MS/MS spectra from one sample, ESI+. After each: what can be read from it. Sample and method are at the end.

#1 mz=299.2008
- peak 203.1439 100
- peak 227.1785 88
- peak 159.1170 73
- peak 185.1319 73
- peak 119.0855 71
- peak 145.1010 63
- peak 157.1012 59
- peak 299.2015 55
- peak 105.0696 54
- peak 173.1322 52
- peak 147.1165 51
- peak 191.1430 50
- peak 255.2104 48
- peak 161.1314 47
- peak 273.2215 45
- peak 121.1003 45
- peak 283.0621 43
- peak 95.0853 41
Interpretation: Composition C20H27O2+; not identified further. Retention 4.8 min.
Fragment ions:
  299.2015 C20H27O2+ (precursor)
  255.2104 C19H27+
  227.1785 C17H23+
  191.1430 C13H19O+
  185.1319 C14H17+
  173.1322 C13H17+
  161.1314 C12H17+
  159.1170 C12H15+
  157.1012 C12H13+
  147.1165 C11H15+
  145.1010 C11H13+
  121.1003 C9H13+
  119.0855 C9H11+
  105.0696 C8H9+
  95.0853 C7H11+

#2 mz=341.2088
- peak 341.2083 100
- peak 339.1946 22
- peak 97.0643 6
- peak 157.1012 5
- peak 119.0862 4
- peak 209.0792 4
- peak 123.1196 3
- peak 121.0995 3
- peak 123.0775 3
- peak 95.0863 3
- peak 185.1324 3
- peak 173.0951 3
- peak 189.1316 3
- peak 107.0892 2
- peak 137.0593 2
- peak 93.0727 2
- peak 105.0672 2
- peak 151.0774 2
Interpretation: Ion formula probably C20H30NaO3+. Retention 4.9 min.

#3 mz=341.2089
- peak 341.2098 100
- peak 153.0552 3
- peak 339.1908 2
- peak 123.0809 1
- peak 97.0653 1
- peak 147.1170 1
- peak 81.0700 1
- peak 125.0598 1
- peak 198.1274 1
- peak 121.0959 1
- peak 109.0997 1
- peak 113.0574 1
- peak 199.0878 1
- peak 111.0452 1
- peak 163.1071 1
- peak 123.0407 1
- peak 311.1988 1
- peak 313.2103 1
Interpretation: Ion formula probably C20H30NaO3+. Retention 4.9 min.
Fragment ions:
  341.2098 C20H30NaO3+ (precursor)
  311.1988 C19H28NaO2+
  153.0552 C8H9O3+
  147.1170 C11H15+
  125.0598 C7H9O2+
  123.0809 C8H11O+
  113.0574 C4H10NaO2+
  97.0653 C6H9O+
  81.0700 C6H9+

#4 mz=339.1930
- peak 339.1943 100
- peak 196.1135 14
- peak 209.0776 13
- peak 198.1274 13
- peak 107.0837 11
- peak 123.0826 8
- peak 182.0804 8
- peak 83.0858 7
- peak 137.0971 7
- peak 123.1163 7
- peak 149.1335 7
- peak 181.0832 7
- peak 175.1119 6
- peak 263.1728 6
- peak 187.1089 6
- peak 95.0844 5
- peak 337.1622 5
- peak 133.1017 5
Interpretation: Ion formula probably C20H28NaO3+. Retention 5.0 min.

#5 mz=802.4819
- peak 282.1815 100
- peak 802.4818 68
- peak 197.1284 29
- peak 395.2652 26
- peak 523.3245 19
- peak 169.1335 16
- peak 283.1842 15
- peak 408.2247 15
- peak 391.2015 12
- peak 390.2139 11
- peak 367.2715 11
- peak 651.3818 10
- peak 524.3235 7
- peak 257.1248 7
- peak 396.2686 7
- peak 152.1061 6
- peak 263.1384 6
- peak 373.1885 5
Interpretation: Ion formula probably C39H64N9O9+. Retention 5.2 min.
Fragment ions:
  802.4818 C39H64N9O9+ (precursor)
  651.3818 C30H51N8O8+
  391.2015 C24H27N2O3+
  373.1885 C20H21N8+
  282.1815 C14H24N3O3+
  263.1384 C14H19N2O3+
  197.1284 C10H17N2O2+
  169.1335 C9H17N2O+
  152.1061 C9H14NO+

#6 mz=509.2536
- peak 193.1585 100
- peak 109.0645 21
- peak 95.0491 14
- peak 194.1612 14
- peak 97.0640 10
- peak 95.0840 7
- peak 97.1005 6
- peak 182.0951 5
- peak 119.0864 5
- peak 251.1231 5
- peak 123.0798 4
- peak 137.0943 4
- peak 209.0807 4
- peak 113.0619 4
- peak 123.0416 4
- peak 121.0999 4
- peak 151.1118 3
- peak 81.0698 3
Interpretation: [M+H]+ of C30H36O7; best candidate, uncertain: Phenylpyropene B, CC(=O)OCC1(C)C(OC(C)=O)CCC2(C)C3Cc4c(cc(-c5ccccc5)oc4=O)OC3(C)CCC12. A better scan would help confirm this. Retention 5.3 min.
Possible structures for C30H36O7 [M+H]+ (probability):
  Phenylpyropene B, CC(=O)OCC1(C)C(OC(C)=O)CCC2(C)C3Cc4c(cc(-c5ccccc5)oc4=O)OC3(C)CCC12, p=0.67
  something else, p=0.33
Fragment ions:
  193.1585 C13H21O+
  123.0798 C8H11O+
  109.0645 C7H9O+
  97.1005 C7H13+
  97.0640 C6H9O+
  95.0491 C6H7O+

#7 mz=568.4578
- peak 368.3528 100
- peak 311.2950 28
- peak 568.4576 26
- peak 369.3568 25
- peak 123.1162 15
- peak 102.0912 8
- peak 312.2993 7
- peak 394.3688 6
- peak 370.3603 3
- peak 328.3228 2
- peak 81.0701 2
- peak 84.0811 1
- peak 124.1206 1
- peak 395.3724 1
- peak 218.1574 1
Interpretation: Likely formula C33H61NO6 ([M+H]+, ion C33H62NO6+). Retention 5.6 min.
Possible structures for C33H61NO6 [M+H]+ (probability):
  CCCCCCCCCCCCCCCCCC(=O)OCCN1C(C)(C)CC(OC(=O)CCC(=O)O)CC1(C)C (in silico), p=0.21
  something else, p=0.79
Fragment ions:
  568.4576 C33H62NO6+ (precursor)
  394.3688 C25H48NO2+
  368.3528 C23H46NO2+
  311.2950 C20H39O2+
  123.1162 C9H15+
  102.0912 C5H12NO+

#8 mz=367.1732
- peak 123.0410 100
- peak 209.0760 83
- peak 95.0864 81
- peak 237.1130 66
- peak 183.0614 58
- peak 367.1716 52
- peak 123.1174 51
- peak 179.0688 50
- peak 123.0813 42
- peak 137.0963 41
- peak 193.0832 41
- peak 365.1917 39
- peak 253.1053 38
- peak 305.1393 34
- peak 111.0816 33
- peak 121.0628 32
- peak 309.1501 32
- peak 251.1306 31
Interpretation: Ion formula probably C17H28NaO7+. The call may need more than this one scan. Retention 6.1 min.

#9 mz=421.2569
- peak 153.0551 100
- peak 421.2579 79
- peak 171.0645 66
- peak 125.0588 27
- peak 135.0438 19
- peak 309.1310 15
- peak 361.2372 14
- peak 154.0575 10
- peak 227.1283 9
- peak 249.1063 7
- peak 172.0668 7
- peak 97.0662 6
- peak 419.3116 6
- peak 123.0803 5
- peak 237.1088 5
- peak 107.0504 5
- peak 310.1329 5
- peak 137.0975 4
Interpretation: Ion formula probably C22H38NaO6+. Retention 6.1 min.
Fragment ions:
  421.2579 C22H38NaO6+ (precursor)
  361.2372 C22H33O4+
  309.1310 C14H22NaO6+
  237.1088 C11H18NaO4+
  227.1283 C12H19O4+
  171.0645 C8H11O4+
  153.0551 C8H9O3+
  135.0438 C8H7O2+
  125.0588 C7H9O2+
  123.0803 C8H11O+

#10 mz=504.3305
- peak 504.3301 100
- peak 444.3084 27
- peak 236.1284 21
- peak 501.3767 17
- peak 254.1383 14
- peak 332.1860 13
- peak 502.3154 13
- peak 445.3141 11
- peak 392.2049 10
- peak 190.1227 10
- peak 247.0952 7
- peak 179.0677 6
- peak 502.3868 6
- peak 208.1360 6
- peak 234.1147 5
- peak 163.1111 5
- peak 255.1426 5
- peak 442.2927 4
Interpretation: Ion formula probably C27H47NNaO6+. Retention 6.1 min.
Fragment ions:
  504.3301 C27H47NNaO6+ (precursor)
  444.3084 C25H43NNaO4+
  392.2049 C19H31NNaO6+
  254.1383 C13H20NO4+
  247.0952 C14H15O4+
  236.1284 C13H18NO3+
  190.1227 C12H16NO+
  179.0677 C8H12NaO3+
  163.1111 C11H15O+

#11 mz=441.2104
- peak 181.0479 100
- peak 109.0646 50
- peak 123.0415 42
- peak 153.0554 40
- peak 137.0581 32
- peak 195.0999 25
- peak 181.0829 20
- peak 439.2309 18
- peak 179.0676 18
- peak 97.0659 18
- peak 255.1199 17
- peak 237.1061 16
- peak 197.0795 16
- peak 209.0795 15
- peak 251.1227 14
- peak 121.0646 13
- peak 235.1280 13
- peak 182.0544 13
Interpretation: Composition C20H34NaO9+; not identified further. A better scan would help confirm this. Retention 6.2 min.

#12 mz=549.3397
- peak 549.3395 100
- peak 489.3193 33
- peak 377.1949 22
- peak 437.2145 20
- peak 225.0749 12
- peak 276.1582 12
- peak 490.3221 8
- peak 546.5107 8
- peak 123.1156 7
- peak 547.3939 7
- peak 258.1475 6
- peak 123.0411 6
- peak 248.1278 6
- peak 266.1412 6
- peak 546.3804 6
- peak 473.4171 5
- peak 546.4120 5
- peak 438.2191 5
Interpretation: Ion formula probably C29H50NaO8+. Retention 6.2 min.

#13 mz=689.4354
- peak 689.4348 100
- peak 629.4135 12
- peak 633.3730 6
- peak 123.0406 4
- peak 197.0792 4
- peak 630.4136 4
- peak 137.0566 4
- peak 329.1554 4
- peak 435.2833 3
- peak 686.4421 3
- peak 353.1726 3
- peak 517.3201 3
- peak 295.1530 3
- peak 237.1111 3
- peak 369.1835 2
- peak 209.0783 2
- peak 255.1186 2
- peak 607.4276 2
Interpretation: Mass differences fit C4H8 to 633.3730, C2H4O2 to 629.4135. Formula: undetermined. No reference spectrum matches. Retention 6.3 min.

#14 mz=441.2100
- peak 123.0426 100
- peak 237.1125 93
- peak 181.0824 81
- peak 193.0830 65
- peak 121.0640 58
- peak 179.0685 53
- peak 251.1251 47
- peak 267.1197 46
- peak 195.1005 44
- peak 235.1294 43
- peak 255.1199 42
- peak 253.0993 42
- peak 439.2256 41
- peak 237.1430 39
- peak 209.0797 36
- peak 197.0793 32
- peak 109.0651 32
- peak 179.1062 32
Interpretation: Likely formula C20H34O9 ([M+Na]+, ion C20H34NaO9+). A better scan would help confirm this. Retention 6.5 min.
Fragment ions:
  267.1197 C12H20NaO5+
  255.1199 C11H20NaO5+
  251.1251 C12H20NaO4+
  237.1125 C13H17O4+
  235.1294 C12H20NaO3+
  209.0797 C11H13O4+
  195.1005 C11H15O3+
  193.0830 C9H14NaO3+
  181.0824 C8H14NaO3+
  179.1062 C11H15O2+
  179.0685 C8H12NaO3+
  121.0640 C8H9O+
  109.0651 C7H9O+

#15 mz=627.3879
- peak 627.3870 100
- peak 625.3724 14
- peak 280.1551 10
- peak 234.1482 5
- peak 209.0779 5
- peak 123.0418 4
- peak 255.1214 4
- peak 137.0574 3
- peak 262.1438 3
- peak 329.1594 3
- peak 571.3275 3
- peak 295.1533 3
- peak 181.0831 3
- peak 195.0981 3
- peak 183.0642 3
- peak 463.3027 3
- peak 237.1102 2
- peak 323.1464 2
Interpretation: Ion formula probably C35H56NaO8+. Retention 6.6 min.
Fragment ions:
  627.3870 C35H56NaO8+ (precursor)
  463.3027 C25H44NaO6+
  329.1594 C16H25O7+
  323.1464 C15H24NaO6+
  295.1533 C16H23O5+
  255.1214 C13H19O5+
  237.1102 C11H18NaO4+
  209.0779 C9H14NaO4+
  195.0981 C9H16NaO3+
  183.0642 C9H11O4+
  181.0831 C8H14NaO3+
  137.0574 C6H10NaO2+

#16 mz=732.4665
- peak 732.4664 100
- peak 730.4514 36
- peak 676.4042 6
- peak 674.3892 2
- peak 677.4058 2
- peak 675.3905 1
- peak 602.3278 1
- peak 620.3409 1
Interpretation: Mass differences fit C4H8 to 676.4042. Ranked ion formulas (unconfirmed): C39H67NNaO10+, score 0.47. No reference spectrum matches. Retention 6.6 min.

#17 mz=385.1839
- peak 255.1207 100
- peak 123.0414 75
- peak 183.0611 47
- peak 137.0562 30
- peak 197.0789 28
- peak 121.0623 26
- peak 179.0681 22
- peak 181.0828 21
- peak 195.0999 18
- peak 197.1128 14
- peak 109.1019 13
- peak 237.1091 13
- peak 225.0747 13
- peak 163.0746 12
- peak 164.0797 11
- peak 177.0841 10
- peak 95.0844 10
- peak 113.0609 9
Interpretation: Ion formula probably C17H30NaO8+. Retention 6.7 min.
Fragment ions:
  255.1207 C11H20NaO5+
  237.1091 C11H18NaO4+
  197.0789 C8H14NaO4+
  181.0828 C8H14NaO3+
  179.0681 C8H12NaO3+
  163.0746 C10H11O2+
  137.0562 C6H10NaO2+
  121.0623 C6H10NaO+
  109.1019 C8H13+
  95.0844 C7H11+

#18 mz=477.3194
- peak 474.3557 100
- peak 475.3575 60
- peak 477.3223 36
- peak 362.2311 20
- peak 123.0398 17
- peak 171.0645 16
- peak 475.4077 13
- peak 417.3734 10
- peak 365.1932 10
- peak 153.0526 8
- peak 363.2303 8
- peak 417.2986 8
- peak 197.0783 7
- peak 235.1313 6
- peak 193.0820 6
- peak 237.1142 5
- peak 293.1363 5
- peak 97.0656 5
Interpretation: Ion formula probably C26H46NaO6+. A better scan would help confirm this. Some main peaks are unassigned, so the spectrum may be mixed. Retention 6.8 min.

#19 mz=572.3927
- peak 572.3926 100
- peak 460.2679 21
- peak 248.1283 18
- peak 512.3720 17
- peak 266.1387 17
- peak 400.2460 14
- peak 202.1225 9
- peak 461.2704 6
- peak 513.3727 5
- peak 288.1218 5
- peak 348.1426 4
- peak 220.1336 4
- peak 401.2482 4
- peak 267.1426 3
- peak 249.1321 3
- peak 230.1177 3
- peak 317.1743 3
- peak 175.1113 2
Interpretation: Mass differences fit C2H4O2 to 512.3720. Ranked ion formulas (unconfirmed): C34H54NO6+, score 0.14. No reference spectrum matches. Retention 6.8 min.

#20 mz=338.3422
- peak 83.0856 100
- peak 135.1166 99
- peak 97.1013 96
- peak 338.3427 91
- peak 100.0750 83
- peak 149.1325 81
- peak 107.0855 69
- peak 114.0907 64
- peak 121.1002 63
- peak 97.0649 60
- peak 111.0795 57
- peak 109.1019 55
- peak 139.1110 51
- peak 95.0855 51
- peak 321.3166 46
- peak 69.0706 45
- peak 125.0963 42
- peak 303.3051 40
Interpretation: Likely formula C22H43NO ([M+H]+, ion C22H44NO+). Likely class: Fatty Acyls. Retention 6.9 min.
Fragment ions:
  338.3427 C22H44NO+ (precursor)
  303.3051 C22H39+
  149.1325 C11H17+
  139.1110 C9H15O+
  135.1166 C10H15+
  125.0963 C8H13O+
  121.1002 C9H13+
  114.0907 C6H12NO+
  111.0795 C7H11O+
  109.1019 C8H13+
  107.0855 C8H11+
  100.0750 C5H10NO+
  97.1013 C7H13+
  97.0649 C6H9O+
  95.0855 C7H11+
  83.0856 C6H11+
  69.0706 C5H9+

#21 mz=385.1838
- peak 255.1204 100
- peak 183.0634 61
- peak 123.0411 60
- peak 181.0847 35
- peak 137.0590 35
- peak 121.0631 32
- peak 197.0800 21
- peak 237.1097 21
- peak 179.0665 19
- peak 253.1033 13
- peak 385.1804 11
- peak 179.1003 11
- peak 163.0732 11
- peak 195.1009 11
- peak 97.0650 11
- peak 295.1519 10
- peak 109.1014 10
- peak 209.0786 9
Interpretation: Ion formula probably C17H30NaO8+. Retention 6.9 min.
Fragment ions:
  385.1804 C17H30NaO8+ (precursor)
  295.1519 C14H24NaO5+
  255.1204 C11H20NaO5+
  253.1033 C11H18NaO5+
  237.1097 C11H18NaO4+
  209.0786 C9H14NaO4+
  197.0800 C10H13O4+
  195.1009 C11H15O3+
  183.0634 C7H12NaO4+
  181.0847 C10H13O3+
  163.0732 C8H12NaO2+
  137.0590 C8H9O2+
  121.0631 C6H10NaO+
  109.1014 C8H13+
  97.0650 C6H9O+

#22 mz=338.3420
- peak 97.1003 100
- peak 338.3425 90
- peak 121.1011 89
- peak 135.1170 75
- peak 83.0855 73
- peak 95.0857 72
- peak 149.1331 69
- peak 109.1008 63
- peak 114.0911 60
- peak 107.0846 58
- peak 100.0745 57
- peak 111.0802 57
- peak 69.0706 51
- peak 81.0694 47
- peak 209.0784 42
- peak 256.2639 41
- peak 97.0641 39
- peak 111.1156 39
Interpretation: Likely formula C22H43NO ([M+H]+, ion C22H44NO+). Likely class: Fatty Acyls. Retention 6.9 min.
Fragment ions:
  338.3425 C22H44NO+ (precursor)
  256.2639 C16H34NO+
  149.1331 C11H17+
  135.1170 C10H15+
  121.1011 C9H13+
  114.0911 C6H12NO+
  111.0802 C7H11O+
  109.1008 C8H13+
  107.0846 C8H11+
  97.1003 C7H13+
  97.0641 C6H9O+
  95.0857 C7H11+
  83.0855 C6H11+
  81.0694 C6H9+
  69.0706 C5H9+

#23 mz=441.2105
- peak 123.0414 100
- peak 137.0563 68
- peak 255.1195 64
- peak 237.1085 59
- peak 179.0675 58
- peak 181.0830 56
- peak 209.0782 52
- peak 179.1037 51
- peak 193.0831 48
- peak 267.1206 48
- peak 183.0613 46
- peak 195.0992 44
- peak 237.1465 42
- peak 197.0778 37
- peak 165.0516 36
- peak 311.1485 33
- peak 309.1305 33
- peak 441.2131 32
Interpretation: Likely formula C20H34O9 ([M+Na]+, ion C20H34NaO9+). A better scan would help confirm this. Retention 6.9 min.
Fragment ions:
  441.2131 C20H34NaO9+ (precursor)
  311.1485 C16H23O6+
  309.1305 C14H22NaO6+
  267.1206 C12H20NaO5+
  255.1195 C11H20NaO5+
  237.1465 C12H22NaO3+
  237.1085 C11H18NaO4+
  209.0782 C9H14NaO4+
  197.0778 C8H14NaO4+
  195.0992 C9H16NaO3+
  193.0831 C9H14NaO3+
  181.0830 C8H14NaO3+
  179.1037 C9H16NaO2+
  179.0675 C8H12NaO3+
  165.0516 C7H10NaO3+
  137.0563 C6H10NaO2+

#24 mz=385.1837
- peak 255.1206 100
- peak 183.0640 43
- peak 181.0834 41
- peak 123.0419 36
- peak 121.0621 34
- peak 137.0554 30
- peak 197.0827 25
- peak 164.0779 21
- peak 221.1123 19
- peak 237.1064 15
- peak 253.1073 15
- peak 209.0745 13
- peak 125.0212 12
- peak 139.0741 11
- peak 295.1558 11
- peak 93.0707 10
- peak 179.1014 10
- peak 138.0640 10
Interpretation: Formula: undetermined. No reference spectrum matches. Retention 6.9 min.

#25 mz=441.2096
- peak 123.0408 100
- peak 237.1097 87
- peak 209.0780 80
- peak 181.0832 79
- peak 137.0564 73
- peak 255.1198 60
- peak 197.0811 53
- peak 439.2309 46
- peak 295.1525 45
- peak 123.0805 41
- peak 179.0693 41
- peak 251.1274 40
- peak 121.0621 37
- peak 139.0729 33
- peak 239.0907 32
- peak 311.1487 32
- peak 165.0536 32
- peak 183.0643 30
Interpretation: Likely formula C20H34O9 ([M+Na]+, ion C20H34NaO9+). A better scan would help confirm this. Retention 7.0 min.
Fragment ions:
  311.1487 C16H23O6+
  295.1525 C16H23O5+
  255.1198 C11H20NaO5+
  251.1274 C14H19O4+
  239.0907 C12H15O5+
  237.1097 C11H18NaO4+
  209.0780 C9H14NaO4+
  197.0811 C10H13O4+
  183.0643 C9H11O4+
  181.0832 C8H14NaO3+
  179.0693 C10H11O3+
  165.0536 C9H9O3+
  139.0729 C6H12NaO2+
  137.0564 C6H10NaO2+
  123.0805 C8H11O+
  121.0621 C6H10NaO+

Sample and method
Organism or sample type: Ochroconis constricta
Mass spectrometer: impact HD
Preparation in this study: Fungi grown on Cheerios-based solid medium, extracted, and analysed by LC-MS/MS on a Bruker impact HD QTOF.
Sample: medium: Cheerios-based medium; material: fungal culture extract
Study: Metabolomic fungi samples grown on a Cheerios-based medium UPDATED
